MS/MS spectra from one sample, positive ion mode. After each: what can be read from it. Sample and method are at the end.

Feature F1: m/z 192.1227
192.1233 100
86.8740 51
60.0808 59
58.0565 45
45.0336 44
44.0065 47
Tentative composition C8H18NO4+. Retention time: 426 s. CE 50.

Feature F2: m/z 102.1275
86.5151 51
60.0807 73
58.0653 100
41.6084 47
The ion is C6H16N+. This scan alone may not settle the call. Confidence 0.98. Retention time: 426 s. CE 50.
Assigned peaks: 58.0653 C3H8N+; 60.0807 C3H10N+

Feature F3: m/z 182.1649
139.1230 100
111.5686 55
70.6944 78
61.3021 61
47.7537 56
The ion is C10H20N3+. This scan alone may not settle the call. The spectrum may be mixed. Retention time: 426 s. CE 50.

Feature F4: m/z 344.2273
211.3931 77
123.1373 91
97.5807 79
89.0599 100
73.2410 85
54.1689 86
Tentative composition C14H34NO8+. This scan alone may not settle the call. Much of the strong signal is not assigned to this ion. Retention time: 426 s. CE 50.

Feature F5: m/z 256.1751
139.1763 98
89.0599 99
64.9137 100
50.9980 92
The ion is C10H26NO6+. This ion alone may not settle the call. Much of the strong signal is not assigned to this ion. Retention time: 426 s. CE 50.

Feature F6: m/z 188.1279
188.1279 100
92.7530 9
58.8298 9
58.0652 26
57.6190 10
The ion is C9H18NO3+. This scan alone may not settle the call. Retention time: 427 s. CE 50.

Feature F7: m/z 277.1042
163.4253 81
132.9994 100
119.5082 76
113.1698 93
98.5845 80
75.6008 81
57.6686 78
The ion is C10H22KO6+. This ion alone may not settle the call. Much of the strong signal is not assigned to this ion. Retention time: 426 s. CE 50.

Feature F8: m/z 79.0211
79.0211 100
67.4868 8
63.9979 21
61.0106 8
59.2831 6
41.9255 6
C2H7OS+; most likely C2H6OS as [M+H]+. No structure assigned. Confidence 0.83. Retention time: 427 s. CE 50.
Assigned peaks: 61.0106 C2H5S+; 79.0211 C2H7OS+ (precursor)
Structure candidates for C2H6OS [M+H]+, most likely first: Dimethyl sulfoxide, C[S+](C)[O-] 37%; 2-Mercaptoethanol, OCCS 7%; 1-sulfanylethanol, CC(O)S 4%; none of these 52%

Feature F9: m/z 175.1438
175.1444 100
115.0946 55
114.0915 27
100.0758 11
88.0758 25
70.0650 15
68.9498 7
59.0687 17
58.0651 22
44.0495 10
The ion is C8H19N2O2+. Confidence 0.99. The spectrum may be mixed. Retention time: 426 s. CE 50.
Assigned peaks: 44.0495 C2H6N+; 58.0651 C3H8N+; 70.0650 C4H8N+; 88.0758 C4H10NO+; 100.0758 C5H10NO+; 114.0915 C6H12NO+; 175.1444 C8H19N2O2+ (precursor)
Structure candidates for C8H18N2O2 [M+H]+, most likely first: 2-[4-(2-hydroxyethyl)piperazin-1-yl]ethanol, OCCN1CCN(CCO)CC1 30%; 1,7-dioxa-4,10-diazacyclododecane, C1COCCNCCOCCN1 5%; none of these 65%

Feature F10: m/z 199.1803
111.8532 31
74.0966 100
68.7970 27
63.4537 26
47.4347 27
The ion is C11H23N2O+. This scan alone may not settle the call. Much of the strong signal is not assigned to this ion. Retention time: 427 s. CE 50.

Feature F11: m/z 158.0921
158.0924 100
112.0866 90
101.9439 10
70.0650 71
C6H12N3O2+; most likely C6H11N3O2 as [M+H]+. No structure assigned. Likely class: Carboxylic acids and derivatives. Confidence 0.78. Retention time: 426 s. CE 50.
Assigned peaks: 70.0650 C4H8N+; 112.0866 C5H10N3+; 158.0924 C6H12N3O2+ (precursor)

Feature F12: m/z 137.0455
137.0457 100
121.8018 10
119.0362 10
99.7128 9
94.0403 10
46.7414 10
The ion is C5H5N4O+. This scan alone may not settle the call. Retention time: 425 s. CE 50.

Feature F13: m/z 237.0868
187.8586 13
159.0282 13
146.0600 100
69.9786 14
Tentative composition C11H13N2O4+. Confidence 0.64. Retention time: 426 s. CE 50.
Assigned peaks: 146.0600 C9H8NO+
Structure candidates for C11H12N2O4 [M+H]+, most likely first: Formylkynurenine, NC(CC(=O)c1ccccc1NC=O)C(=O)O 34%; none of these 66%

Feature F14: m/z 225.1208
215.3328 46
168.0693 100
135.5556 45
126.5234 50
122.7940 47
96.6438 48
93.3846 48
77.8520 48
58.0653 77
The ion is C9H18N2NaO3+. This ion alone may not settle the call. Much of the strong signal is not assigned to this ion. The spectrum may be mixed. Retention time: 427 s. CE 50.

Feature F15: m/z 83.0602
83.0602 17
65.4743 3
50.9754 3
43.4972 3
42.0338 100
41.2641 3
The ion is C4H7N2+. This scan alone may not settle the call. Confidence 0.98. Retention time: 427 s. CE 50.
Assigned peaks: 42.0338 C2H4N+; 83.0602 C4H7N2+ (precursor)

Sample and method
Mass spectrometer: Thermo Orbitrap Exploris 240
This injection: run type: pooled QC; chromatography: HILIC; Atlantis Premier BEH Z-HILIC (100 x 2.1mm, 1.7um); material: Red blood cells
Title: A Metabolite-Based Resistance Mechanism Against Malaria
